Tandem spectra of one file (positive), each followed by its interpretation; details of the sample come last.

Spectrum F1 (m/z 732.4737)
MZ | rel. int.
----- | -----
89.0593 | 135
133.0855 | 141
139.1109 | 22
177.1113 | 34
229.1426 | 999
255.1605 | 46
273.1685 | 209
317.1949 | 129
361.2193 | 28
By mass alone: 89.0593 C4H9O2+. No formula scored well. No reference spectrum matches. RT = 398 s

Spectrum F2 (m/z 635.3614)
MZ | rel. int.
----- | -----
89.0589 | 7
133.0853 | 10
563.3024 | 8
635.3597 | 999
Likely formula C29H56O13 ([M+Na]+, ion C29H56NaO13+). Another ion of the same compound would help confirm this. (p = 0.78). RT = 397 s.
Fragment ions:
m/z 89.0589 C4H9O2+
m/z 635.3597 precursor

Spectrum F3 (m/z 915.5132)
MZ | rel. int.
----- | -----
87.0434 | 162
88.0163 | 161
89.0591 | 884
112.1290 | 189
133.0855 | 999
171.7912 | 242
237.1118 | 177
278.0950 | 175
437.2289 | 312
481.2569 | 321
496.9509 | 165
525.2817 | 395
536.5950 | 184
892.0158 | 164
Ion formula probably C41H80NaO20+. Another ion of the same compound would help confirm this. (p = 0.67). RT = 397 s.
Fragment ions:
m/z 87.0434 C4H7O2+
m/z 89.0591 C4H9O2+
m/z 237.1118 C13H17O4+
m/z 481.2569 C29H37O6+

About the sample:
Source given for the study: environmental samples
Mass spectrometer: LTQ Orbitrap Elite
Sample: extract: PPL solid-phase extraction; setting: surf zone; latitude and longitude as deposited: 32.58 N, 117.13 W; site: Imperial Beach; method: LC-MS/MS positive mode, LTQ Orbitrap Elite; material: seawater or river water
Project: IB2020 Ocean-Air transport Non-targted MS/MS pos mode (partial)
